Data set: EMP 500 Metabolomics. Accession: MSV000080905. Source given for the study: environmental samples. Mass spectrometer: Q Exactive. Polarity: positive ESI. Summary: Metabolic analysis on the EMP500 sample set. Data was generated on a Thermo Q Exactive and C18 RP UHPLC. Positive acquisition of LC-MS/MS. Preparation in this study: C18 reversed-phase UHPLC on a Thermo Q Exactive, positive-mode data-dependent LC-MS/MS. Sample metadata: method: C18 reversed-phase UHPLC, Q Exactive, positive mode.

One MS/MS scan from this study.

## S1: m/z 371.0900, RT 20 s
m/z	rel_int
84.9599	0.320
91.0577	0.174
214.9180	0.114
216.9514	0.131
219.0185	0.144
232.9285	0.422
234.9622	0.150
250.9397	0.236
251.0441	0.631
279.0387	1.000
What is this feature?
Not annotated.
